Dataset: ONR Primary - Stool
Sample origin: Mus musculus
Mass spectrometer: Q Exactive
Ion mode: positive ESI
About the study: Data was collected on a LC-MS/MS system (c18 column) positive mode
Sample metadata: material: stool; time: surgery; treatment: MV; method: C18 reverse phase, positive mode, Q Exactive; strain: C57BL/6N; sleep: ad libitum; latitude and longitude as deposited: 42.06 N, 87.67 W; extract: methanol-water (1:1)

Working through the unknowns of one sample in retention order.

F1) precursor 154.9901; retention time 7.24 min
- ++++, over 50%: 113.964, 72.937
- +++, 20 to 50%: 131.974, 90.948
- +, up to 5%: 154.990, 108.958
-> Reads as inorganic or metal-containing ion.

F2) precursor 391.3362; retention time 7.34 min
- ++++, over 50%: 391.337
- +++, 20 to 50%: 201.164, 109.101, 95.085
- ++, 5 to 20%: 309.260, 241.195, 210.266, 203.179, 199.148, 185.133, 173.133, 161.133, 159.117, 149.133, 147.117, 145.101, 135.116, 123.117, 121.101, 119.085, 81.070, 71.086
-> Best ion formula, uncertain: C29H43+. Another ion of the same compound would help confirm this.
Peaks:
71.086 C5H11+
81.070 C6H9+
95.085 C7H11+
109.101 C8H13+
119.085 C9H11+
121.101 C9H13+
123.117 C9H15+
135.116 C10H15+
145.101 C11H13+
147.117 C11H15+
149.133 C11H17+
159.117 C12H15+
161.133 C12H17+
173.133 C13H17+
185.133 C14H17+
199.148 C15H19+ (C14H24 lost)
201.164 C15H21+ (C14H22 lost)
203.179 C15H23+ (C14H20 lost)
241.195 C18H25+ (C11H18 lost)
391.337 C29H43+ precursor

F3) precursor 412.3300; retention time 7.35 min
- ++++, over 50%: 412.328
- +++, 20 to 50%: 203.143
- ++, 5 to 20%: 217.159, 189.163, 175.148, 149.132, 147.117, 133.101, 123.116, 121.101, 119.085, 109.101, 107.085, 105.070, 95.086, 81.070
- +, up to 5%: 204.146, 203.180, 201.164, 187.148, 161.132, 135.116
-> Best ion formula, uncertain: C28H43O2+. The selected precursor is its M+1 isotope peak.

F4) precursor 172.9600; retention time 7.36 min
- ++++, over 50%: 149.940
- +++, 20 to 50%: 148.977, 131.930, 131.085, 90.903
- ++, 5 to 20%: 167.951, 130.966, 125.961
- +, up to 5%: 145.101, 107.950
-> Reads as inorganic or metal-containing ion.

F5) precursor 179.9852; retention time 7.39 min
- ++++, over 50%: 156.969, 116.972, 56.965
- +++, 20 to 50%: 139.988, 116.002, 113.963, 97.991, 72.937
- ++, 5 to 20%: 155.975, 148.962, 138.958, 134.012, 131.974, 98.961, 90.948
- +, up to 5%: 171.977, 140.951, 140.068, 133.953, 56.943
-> Reads as inorganic or metal-containing ion.

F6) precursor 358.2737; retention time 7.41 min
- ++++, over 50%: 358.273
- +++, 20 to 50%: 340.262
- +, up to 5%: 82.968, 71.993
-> Best ion formula, uncertain: C23H36NO2+.
Peaks:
340.262 C23H34NO+ (H2O lost)
358.273 C23H36NO2+ precursor
Ranked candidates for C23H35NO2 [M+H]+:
2-(12-hydroxy-12-methyltridecyl)-1H-quinolin-4-one, CC(C)(O)CCCCCCCCCCCc1cc(=O)c2ccccc2[nH]1: 12%
C=C1C(=O)C23CCC1CC2C12CCCC(C)(CN(CCC)C1)C2CC3O: 3%
none of these: 85%

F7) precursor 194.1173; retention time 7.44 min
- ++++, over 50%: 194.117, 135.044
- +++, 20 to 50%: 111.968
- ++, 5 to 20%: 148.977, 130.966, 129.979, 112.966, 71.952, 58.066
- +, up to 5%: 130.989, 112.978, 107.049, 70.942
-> [M]+ of C11H16NO2; best candidate, uncertain: (4-carboxyphenyl)methyl-trimethylazanium, C[N+](C)(C)Cc1ccc(C(=O)O)cc1.
Peaks:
58.066 C3H8N+ (C8H8O2 lost)
135.044 C8H7O2+ (C3H9N lost)
194.117 C11H16NO2+ precursor
Ranked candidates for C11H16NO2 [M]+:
(4-carboxyphenyl)methyl-trimethylazanium, C[N+](C)(C)Cc1ccc(C(=O)O)cc1: 53%
none of these: 47%

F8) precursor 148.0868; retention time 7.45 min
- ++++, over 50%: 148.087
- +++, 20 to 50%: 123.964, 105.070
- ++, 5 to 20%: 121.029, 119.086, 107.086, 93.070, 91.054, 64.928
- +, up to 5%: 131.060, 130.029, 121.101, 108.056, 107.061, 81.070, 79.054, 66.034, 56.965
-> Best ion formula, uncertain: C8H10N3+.

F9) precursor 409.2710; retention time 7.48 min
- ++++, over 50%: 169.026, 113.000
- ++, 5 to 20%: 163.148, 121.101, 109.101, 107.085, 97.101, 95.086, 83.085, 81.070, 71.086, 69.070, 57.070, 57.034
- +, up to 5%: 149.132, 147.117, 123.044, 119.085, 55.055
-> Ion C20H42O6P+, likely [M+H]+ of C20H41O6P; structure open.
Peaks:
55.055 C4H7+
57.034 C3H5O+
57.070 C4H9+
69.070 C5H9+
71.086 C5H11+
81.070 C6H9+
83.085 C6H11+
95.086 C7H11+
97.101 C7H13+
107.085 C8H11+
109.101 C8H13+
113.000 CH6O4P+
119.085 C9H11+
121.101 C9H13+
123.044 C7H7O2+
163.148 C12H19+
169.026 C4H10O5P+
Ranked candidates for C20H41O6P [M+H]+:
CCCCCCCCCCCCCCCC1OCC(COP(=O)(O)OC)O1 (in silico): 19%
none of these: 81%

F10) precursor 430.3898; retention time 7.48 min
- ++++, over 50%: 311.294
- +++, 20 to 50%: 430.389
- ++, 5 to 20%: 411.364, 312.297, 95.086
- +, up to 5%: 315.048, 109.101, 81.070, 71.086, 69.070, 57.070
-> [M]+ of C25H52NO4; a weak lead is bis(2-hydroxyethyl)-methyl-(2-octadecanoyloxyethyl)azanium, CCCCCCCCCCCCCCCCCC(=O)OCC[N+](C)(CCO)CCO or something close to it.
Peaks:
57.070 C4H9+
69.070 C5H9+
81.070 C6H9+
95.086 C7H11+
311.294 C20H39O2+ (C5H13NO2 lost)
430.389 C25H52NO4+ precursor
Ranked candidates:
bis(2-hydroxyethyl)-methyl-(2-octadecanoyloxyethyl)azanium, CCCCCCCCCCCCCCCCCC(=O)OCC[N+](C)(CCO)CCO as [M]+: 60%
2-(2-prop-2-enoxyethoxy)ethyl octadecanoate, C=CCOCCOCCOC(=O)CCCCCCCCCCCCCCCCC as [M+NH4]+: 4%
2-[2-[2-(methylamino)ethoxy]ethoxy]ethyl octadecanoate, CCCCCCCCCCCCCCCCCC(=O)OCCOCCOCCNC as [M+H]+: 3%
none of these: 33%

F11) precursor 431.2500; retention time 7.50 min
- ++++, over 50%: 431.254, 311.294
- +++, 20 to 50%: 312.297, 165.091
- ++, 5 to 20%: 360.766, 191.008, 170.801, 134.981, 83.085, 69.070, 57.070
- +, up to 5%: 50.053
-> Small ions: 83.085 C6H11+, 69.070 C5H9+, 57.070 C4H9+. No formula scored well. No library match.

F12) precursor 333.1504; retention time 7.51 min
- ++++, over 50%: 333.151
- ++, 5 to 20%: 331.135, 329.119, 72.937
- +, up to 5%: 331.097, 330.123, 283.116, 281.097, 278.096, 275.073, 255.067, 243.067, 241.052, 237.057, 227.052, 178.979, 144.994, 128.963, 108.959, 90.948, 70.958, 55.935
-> Likely iron adduct ion: FeC18H29O2+.

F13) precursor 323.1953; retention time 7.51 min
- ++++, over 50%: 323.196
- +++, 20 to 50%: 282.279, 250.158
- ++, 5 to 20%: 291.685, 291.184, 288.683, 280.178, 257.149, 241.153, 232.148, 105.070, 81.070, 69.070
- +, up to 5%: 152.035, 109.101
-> Small ions: 109.101 C8H13+, 105.070 C8H9+, 81.070 C6H9+, 69.070 C5H9+. No formula scored well. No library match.

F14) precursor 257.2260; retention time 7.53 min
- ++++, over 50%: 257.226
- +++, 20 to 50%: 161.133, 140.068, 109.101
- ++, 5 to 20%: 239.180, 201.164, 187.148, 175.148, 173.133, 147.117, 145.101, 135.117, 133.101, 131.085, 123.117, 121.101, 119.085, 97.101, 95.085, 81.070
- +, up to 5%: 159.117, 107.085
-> The ion is C19H29+.
Peaks:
81.070 C6H9+ (C13H20 lost)
95.085 C7H11+ (C12H18 lost)
97.101 C7H13+ (C12H16 lost)
107.085 C8H11+ (C11H18 lost)
109.101 C8H13+ (C11H16 lost)
119.085 C9H11+ (C10H18 lost)
121.101 C9H13+ (C10H16 lost)
123.117 C9H15+ (C10H14 lost)
131.085 C10H11+ (C9H18 lost)
133.101 C10H13+ (C9H16 lost)
135.117 C10H15+ (C9H14 lost)
145.101 C11H13+ (C8H16 lost)
147.117 C11H15+ (C8H14 lost)
159.117 C12H15+ (C7H14 lost)
161.133 C12H17+ (C7H12 lost)
173.133 C13H17+ (C6H12 lost)
175.148 C13H19+ (C6H10 lost)
187.148 C14H19+ (C5H10 lost)
201.164 C15H21+ (C4H8 lost)
257.226 C19H29+ precursor
Ranked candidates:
Androstane-3,17-diol, CC12CCC3C(CCC4CC(O)CCC43C)C1CCC2O as [M+H-2H2O]+: 30%
Androstenol, CC12C=CCC1C1CCC3CC(O)CCC3(C)C1CC2 as [M+H-H2O]+: 11%
CC12CCCC=C1CCC1C2CCC2(C)C(O)CCC12 as [M+H-H2O]+: 9%
CC12CCCCC1=CCC1C2=CCC2(C)CCCC12 as [M+H]+: 4%
none of these: 46%

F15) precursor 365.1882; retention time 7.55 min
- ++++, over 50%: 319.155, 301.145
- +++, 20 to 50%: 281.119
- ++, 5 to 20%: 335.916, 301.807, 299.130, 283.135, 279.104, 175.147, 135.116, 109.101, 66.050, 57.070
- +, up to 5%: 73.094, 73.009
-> Small ions: 135.116 C10H15+, 109.101 C8H13+, 57.070 C4H9+. No formula scored well. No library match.

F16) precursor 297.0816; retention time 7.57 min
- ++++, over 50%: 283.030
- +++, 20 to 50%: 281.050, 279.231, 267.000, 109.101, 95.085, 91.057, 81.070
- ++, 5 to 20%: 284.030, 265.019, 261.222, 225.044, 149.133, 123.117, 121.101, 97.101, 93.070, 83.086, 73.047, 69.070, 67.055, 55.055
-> Reads as metal adduct ion.

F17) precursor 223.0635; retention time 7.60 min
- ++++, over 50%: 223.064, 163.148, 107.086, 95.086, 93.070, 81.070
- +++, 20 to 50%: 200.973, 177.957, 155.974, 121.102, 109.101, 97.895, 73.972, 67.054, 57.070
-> Reads as inorganic or metal-containing ion. A better scan would help confirm this.

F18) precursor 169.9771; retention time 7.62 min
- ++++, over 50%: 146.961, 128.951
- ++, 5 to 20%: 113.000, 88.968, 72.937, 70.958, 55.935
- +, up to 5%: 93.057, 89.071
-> Reads as inorganic or metal-containing ion.

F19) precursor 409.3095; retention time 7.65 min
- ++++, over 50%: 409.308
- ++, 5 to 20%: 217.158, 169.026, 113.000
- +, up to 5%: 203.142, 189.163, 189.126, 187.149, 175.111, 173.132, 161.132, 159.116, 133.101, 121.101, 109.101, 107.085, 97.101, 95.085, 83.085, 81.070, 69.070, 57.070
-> Best ion formula, uncertain: C28H41O2+. A better scan would help confirm this.
Peaks:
57.070 C4H9+
69.070 C5H9+
81.070 C6H9+
83.085 C6H11+
95.085 C7H11+
97.101 C7H13+
107.085 C8H11+
109.101 C8H13+
121.101 C9H13+
133.101 C10H13+
159.116 C12H15+
161.132 C12H17+
173.132 C13H17+
175.111 C12H15O+
187.149 C14H19+
189.126 C13H17O+
189.163 C14H21+
203.142 C14H19O+
217.158 C15H21O+ (C13H20O lost)
409.308 C28H41O2+ precursor

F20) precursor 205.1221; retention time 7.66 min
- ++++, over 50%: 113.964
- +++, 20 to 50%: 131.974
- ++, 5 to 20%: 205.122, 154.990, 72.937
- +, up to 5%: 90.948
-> Reads as inorganic or metal-containing ion.

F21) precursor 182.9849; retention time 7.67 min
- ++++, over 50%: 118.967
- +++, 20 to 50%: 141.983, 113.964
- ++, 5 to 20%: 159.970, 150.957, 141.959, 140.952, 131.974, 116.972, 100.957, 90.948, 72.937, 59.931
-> Reads as inorganic or metal-containing ion.

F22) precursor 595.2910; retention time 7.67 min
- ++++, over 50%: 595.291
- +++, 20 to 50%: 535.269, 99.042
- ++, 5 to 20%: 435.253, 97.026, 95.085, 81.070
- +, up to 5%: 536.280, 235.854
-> Precursor loses C2H4O2 to 535.269. Small ions: 95.085 C7H11+, 81.070 C6H9+. Formula candidates: C29H48NaO9S+ (93% of fragment height). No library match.
